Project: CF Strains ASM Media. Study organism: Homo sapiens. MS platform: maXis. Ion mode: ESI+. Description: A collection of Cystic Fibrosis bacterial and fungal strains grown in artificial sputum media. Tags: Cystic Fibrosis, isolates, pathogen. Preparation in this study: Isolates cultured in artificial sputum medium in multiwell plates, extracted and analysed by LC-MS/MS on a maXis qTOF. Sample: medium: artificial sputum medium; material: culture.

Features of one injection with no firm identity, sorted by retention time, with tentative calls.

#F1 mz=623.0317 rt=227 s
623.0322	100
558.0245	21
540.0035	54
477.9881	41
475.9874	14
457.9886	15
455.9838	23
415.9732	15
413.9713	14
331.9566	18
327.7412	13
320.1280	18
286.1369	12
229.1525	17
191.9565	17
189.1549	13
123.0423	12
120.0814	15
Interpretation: By mass alone: 120.0814 C8H10N+. Possible markers: 120.0814 (phenylalanine immonium). No confident formula. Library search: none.

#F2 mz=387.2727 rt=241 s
381.1609	9
325.1126	9
317.9589	9
315.0590	9
285.1165	10
227.9837	8
205.1319	100
201.9854	10
198.9963	8
187.0993	9
186.1000	9	C9H13N3Na+
185.0818	9
178.1171	15
154.0399	10
144.1073	8
137.1397	10
135.0849	8
91.0523	11
Interpretation: Ion formula C20H36N4NaO2+; adduct and structure open. This scan alone may not settle the call. Confidence 0.96.

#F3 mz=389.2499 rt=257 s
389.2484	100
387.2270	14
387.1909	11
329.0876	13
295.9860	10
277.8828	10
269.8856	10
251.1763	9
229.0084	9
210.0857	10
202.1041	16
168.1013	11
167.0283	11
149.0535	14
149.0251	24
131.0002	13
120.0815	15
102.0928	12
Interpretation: By mass alone: 120.0815 C8H10N+, 102.0928 C5H12NO+. Possible markers: 120.0815 (phenylalanine immonium). No confident formula. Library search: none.

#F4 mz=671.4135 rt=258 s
631.3028	13
475.2934	13
474.2695	20	C24H36N5O5+
473.2767	100	C25H37N4O5+
376.2260	14
373.8306	12
360.1853	24	C14H26N5O6+
343.1998	14
316.1220	12	C18H14N5O+
279.1747	13	C20H23O+
245.1325	29	C19H17+
229.1197	12
226.1176	12	C10H16N3O3+
199.1422	16
195.1128	13	C10H15N2O2+
149.0140	12
126.0525	13
121.0856	12	C5H13O3+
Interpretation: Tentative composition C35H55N6O7+. Confidence 0.63.
Candidates for C35H54N6O7 [M+H]+, with the chance of each: CC(C)CC(NC(=O)C(Cc1ccccc1)NC(=O)C1CCCN1C(=O)C1CCCN1C(=O)C(NC(=O)C(N)C(C)C)C(C)C)C(=O)O, p=14%; something else, p=86%

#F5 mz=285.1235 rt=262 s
239.1167	32	C15H15N2O+ (CH2O2 lost)
227.0932	14
226.0998	16
224.0934	20
223.0860	100	C14H11N2O+ (C2H6O2 lost)
211.1229	25	C14H15N2+ (C2H2O3 lost)
208.0766	14	C14H10NO+ (C2H7NO2 lost)
194.0926	13
188.0667	22
182.0849	13
171.0237	14
149.0213	15
147.0570	16
146.0615	59
143.0716	20	C7H11O3+
130.0680	19
122.0764	14
118.0670	28
Interpretation: Ion C16H17N2O3+, likely [M+H]+ of C16H16N2O3; structure open. Confidence 0.81.

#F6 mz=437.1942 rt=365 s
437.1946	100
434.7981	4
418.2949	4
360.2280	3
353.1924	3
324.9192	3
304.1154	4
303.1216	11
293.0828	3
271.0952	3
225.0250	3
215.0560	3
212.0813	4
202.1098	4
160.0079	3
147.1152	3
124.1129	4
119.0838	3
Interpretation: Tentative composition C24H30NaO6+. This scan alone may not settle the call.

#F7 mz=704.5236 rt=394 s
621.3778	9
588.0576	9
579.0157	10
564.5043	11
563.4995	31	C36H67O4+
511.2769	14
483.2427	10
371.1564	13
357.1505	9
294.2716	9
185.0734	10
184.0737	100	C5H15NO4P+
152.0602	10
138.1355	10
121.1031	11
118.0836	10
95.0860	10	C7H11+
81.0724	15
Interpretation: Tentative composition C38H75NO8P+. Likely class: Glycerophospholipids. Confidence 0.84.

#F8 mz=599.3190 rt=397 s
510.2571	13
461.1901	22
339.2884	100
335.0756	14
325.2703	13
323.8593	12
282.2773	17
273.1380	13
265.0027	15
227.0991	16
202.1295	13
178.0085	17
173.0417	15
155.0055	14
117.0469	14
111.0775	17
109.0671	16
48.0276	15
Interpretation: Tentative composition C27H52O12P+. This scan alone may not settle the call.

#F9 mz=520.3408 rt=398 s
518.3401	12
459.2777	12
337.2749	12	C21H37O3+
314.2798	13
313.3220	12
313.2733	28	C19H37O3+
217.0370	14
185.1197	12
185.0748	16
184.0724	100	C5H15NO4P+
154.0892	13
146.9829	36	C4H4O4P+
125.0014	15
109.0837	12
104.1070	21	C5H14NO+
97.1018	18	C7H13+
97.0646	13	C6H9O+
86.0951	14	C5H12N+
Interpretation: Ion C26H51NO7P+, likely [M+H]+ of C26H50NO7P; structure open. Likely class: Glycerophospholipids. Confidence 0.81.

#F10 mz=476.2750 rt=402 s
435.2513	11
434.2325	18
433.2361	100	C19H39NaO7P+ (C2H5N lost)
416.2214	15
415.2233	24	C19H37NaO6P+ (C2H7NO lost)
404.2303	11
353.2607	19
339.2987	15
336.8913	9
314.2797	18
313.3030	11
313.2727	41	C19H37O3+
231.9719	11
194.9982	18
164.0080	9	C2H8NNaO4P+
123.1196	13
91.9746	9
91.0561	12
Interpretation: Probably LPE 16:0, C21H44NO7P, as [M+Na]+. Confidence 0.82.

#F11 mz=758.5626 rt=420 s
717.3175	9
662.1418	9
574.4850	8	C36H64NO4+
412.1942	10
377.9154	9
367.1994	9
284.1572	9
282.2170	11	C13H33NO3P+
238.1247	9	C16H16NO+
230.1346	9
223.0551	10
185.0764	11
184.0738	100	C5H15NO4P+
170.0579	9	C4H13NO4P+
147.1103	14
124.9948	11
117.0920	8	C6H13O2+
101.0609	9	C5H9O2+
Interpretation: Probably PC 34:2, C42H80NO8P, as [M+H]+. This scan alone may not settle the call. Confidence 0.79.

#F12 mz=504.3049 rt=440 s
463.2646	14
462.2660	44
461.2621	100	C21H43NaO7P+ (C2H5N lost)
443.2549	25	C21H41NaO6P+ (C2H7NO lost)
381.2993	21	C21H42NaO4+
370.7771	8
343.1884	9	C14H32O7P+
342.3069	21
341.3024	51	C21H41O3+
319.1259	10	C12H25NaO6P+
283.2631	9	C18H35O2+
267.2661	8	C18H35O+
235.0975	8	C13H15O4+
196.0097	12
195.0041	23
184.0716	8
183.8397	8
120.9645	31
Interpretation: Tentatively the lipid LPE 18:0 (C23H48NO7P, [M+Na]+). Confidence 0.60.

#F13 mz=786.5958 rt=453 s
784.5693	10
751.6100	8
631.6369	8	C43H83O2+
586.5687	8
419.3114	10
416.2763	8
411.9802	9
385.0124	10
352.2401	9
244.9894	10
235.1738	11
189.0702	10	C15H9+
186.0728	10
184.0728	100	C5H15NO4P+
179.0948	11
157.9450	10
146.9873	8
98.9814	8
Interpretation: Tentative composition C44H85NO8P+. Confidence 0.58.

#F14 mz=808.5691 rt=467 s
808.5735	23	C42H83NO11P+ precursor
806.2704	9
790.5486	13
772.5275	9
750.5092	10
695.5134	9
650.4708	9	C34H69NO8P+
551.5018	9	C35H67O4+
524.3760	9
513.7109	10
502.3085	10
281.8363	11
256.8277	9
186.0862	9
185.0762	9
184.0725	100	C5H15NO4P+
183.9230	11
137.0208	9
Interpretation: Ion C42H83NO11P+, likely [M+H]+ of C42H82NO11P; structure open. Likely class: Glycerophospholipids. Confidence 0.79.
Candidates, with the chance of each: CCCCCCCCCCCCCCCC(=O)OCC(COP(=O)([O-])OCC[N+](C)(C)C)OC(=O)CCCCCCCC1OOC(CCCCCCCC)O1 as [M+H]+, p=44%; CCCCCCCCCCCCCCCC(=O)OCC(COP(=O)(O)OCC[N+](C)(C)C)OC(=O)CCCCCCCC1OOOC1CCCCCCCC as [M]+, p=6%; something else, p=50%

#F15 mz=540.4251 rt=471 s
540.4192	20
511.2681	8
433.2782	9
342.3268	18
341.3201	25
340.3196	100	C21H42NO2+
294.0331	8
285.3180	8
283.2670	37
264.2685	19	C18H34N+
184.0710	8
159.1366	8
155.0036	8
127.0860	8
123.1180	12	C9H15+
102.0911	20	C5H12NO+
87.0439	10	C4H7O2+
81.0696	13	C6H9+
Interpretation: Tentative composition C31H58NO6+. Confidence 0.69.

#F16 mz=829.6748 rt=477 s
826.6676	8
690.6552	8	C41H89NO4P+
689.6370	8
682.7397	8
678.8549	9
648.6361	8
635.2844	10
615.0660	9
500.2350	9
433.1869	10
264.2644	11
256.9604	8
217.1423	9	C11H21O4+
185.0780	17
184.0728	100	C5H15NO4P+
158.9109	8
86.0987	11
84.9314	8
Interpretation: Tentative composition C47H94N2O7P+. This scan alone may not settle the call. Confidence 0.73.

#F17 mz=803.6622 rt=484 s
800.4004	10
748.4691	10
740.5664	9
661.6204	11
632.4468	13
629.4758	12
533.2950	11
399.3014	14
239.0951	10
185.1007	14
185.0781	19
184.1042	11
184.0737	100	C5H15NO4P+
146.9778	12
137.1350	10
125.0015	11
93.9120	11
87.0976	12
Interpretation: Tentatively the lipid SM 40:1;O3 (C45H91N2O7P, [M+H]+). This scan alone may not settle the call. Confidence 0.69.

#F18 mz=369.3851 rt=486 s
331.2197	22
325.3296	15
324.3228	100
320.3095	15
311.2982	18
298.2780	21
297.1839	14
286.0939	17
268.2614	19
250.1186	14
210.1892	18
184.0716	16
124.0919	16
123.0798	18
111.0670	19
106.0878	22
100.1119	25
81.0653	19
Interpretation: Tentative composition C23H49N2O+. Some main peaks are unassigned, so the spectrum may be mixed.

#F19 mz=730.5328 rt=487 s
686.4359	12
671.4272	10
591.6000	11
591.5309	17
590.6003	11
589.7504	10
589.5411	11
589.5134	26
454.3065	12	C25H45NO4P+
394.9833	11
371.1600	10	C18H28O6P+
366.1411	11
233.1782	11
184.0733	100	C5H15NO4P+
164.0095	14	C4H7NO4P+
97.0998	12
95.0907	10
77.0463	10
Interpretation: Tentative composition C40H77NO8P+. This scan alone may not settle the call. Confidence 0.64.

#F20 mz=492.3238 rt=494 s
473.2959	11
435.2867	10
419.2293	14
387.1996	12
364.1740	24
363.1710	100	C20H28O4P+
363.1120	11
326.9680	11
309.1204	12
308.1121	54
307.1072	67	C16H20O4P+
306.3134	11	C21H40N+
304.8227	10
289.1549	11	C14H26O4P+
252.0459	15
251.0479	50
150.0956	10
139.0738	9
Interpretation: Tentative composition C28H47NO4P+. Confidence 0.57.

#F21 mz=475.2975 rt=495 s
419.2277	9
365.1760	9
364.1743	18
363.1710	80	C20H28O4P+
323.1835	5
309.1121	7
308.1133	30
307.1508	5
307.1098	85	C16H20O4P+
306.1779	6
269.0607	8
252.0970	5
252.0491	20
251.0470	100	C12H12O4P+
177.0206	5
158.9034	5
147.1169	10	C11H15+
132.0885	6
Interpretation: Ion C28H44O4P+, likely [M+H]+ of C28H43O4P; structure open. This scan alone may not settle the call. Confidence 0.71.
Candidates for C28H43O4P [M+H]+, with the chance of each: CC(C)(C)CC(C)(C)c1ccc(OP(=O)(O)Oc2ccc(C(C)(C)CC(C)(C)C)cc2)cc1, p=15%; bis(2,4-ditert-butylphenyl) hydrogen phosphate, CC(C)(C)c1ccc(OP(=O)(O)Oc2ccc(C(C)(C)C)cc2C(C)(C)C)c(C(C)(C)C)c1, p=5%; something else, p=80%

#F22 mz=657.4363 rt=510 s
528.3004	15
527.3047	25	C31H43O7+
489.2428	10
471.2345	22	C27H35O7+
434.1794	8
433.1864	12	C23H29O8+
416.1781	9
415.1776	33	C23H27O7+
324.1909	22
323.1875	64	C18H27O5+
268.1248	15
267.1234	100	C14H19O5+
253.1080	8	C13H17O5+
219.1774	10
178.1305	9
163.1112	18	C11H15O+
159.0752	8
149.0601	11	C9H9O2+
Interpretation: Tentatively CC(C)(C)c1cc(CCC(=O)OCC(CO)(CO)COC(=O)CCc2cc(C(C)(C)C)c(O)c(C(C)(C)C)c2)cc(C(C)(C)C)c1O (C39H60O8, [M+H]+). Likely class: Benzene and substituted derivatives. Confidence 0.60.
Candidates for C39H60O8 [M+H]+, with the chance of each: CC(C)(C)c1cc(CCC(=O)OCC(CO)(CO)COC(=O)CCc2cc(C(C)(C)C)c(O)c(C(C)(C)C)c2)cc(C(C)(C)C)c1O, p=60%; CC(C)(C)c1cc(CCC(=O)OCC(C)(COC(=O)CCc2cc(C(C)(C)C)c(O)c(C(C)(C)C)c2)C(O)O)cc(C(C)(C)C)c1O, p=7%; something else, p=33%

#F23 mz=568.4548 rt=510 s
548.5701	9
395.3748	10
394.3702	11	C25H48NO2+
377.2513	9
369.3575	11
368.3521	100	C23H46NO2+
312.2975	17
311.2966	28	C20H39O2+
264.2649	18
251.1416	9	C18H19O+
247.1192	11	C11H19O6+
226.1236	10	C15H16NO+
213.2205	9	C14H29O+
161.9676	10
128.1054	11
123.1210	9
120.0815	11	C8H10N+
102.0915	13	C5H12NO+
Interpretation: Tentative composition C33H62NO6+. This scan alone may not settle the call. Confidence 0.67.

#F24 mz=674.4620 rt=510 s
545.3149	27	C31H45O8+
528.3058	33
527.3065	24
489.2506	27	C27H37O8+
472.2418	22
471.2359	46
434.1923	16
433.1877	32	C23H29O8+
416.1867	18
415.1734	50
380.2477	14
324.1880	17
323.1856	100	C18H27O5+
268.1259	21
267.1225	86	C14H19O5+
257.1403	12	C13H21O5+
219.1722	30
163.1309	13
Interpretation: Likely CC(C)(C)c1cc(CCC(=O)OCC(CO)(CO)COC(=O)CCc2cc(C(C)(C)C)c(O)c(C(C)(C)C)c2)cc(C(C)(C)C)c1O (C39H60O8, [M+NH4]+). Confidence 0.74.
Candidates for C39H60O8 [M+NH4]+, with the chance of each: CC(C)(C)c1cc(CCC(=O)OCC(CO)(CO)COC(=O)CCc2cc(C(C)(C)C)c(O)c(C(C)(C)C)c2)cc(C(C)(C)C)c1O, p=74%; something else, p=26%

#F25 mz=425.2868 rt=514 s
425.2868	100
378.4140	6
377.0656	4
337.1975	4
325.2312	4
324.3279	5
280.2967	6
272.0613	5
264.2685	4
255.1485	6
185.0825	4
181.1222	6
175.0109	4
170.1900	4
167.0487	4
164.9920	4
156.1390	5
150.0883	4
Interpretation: Tentative composition C22H42NaO6+. This scan alone may not settle the call.
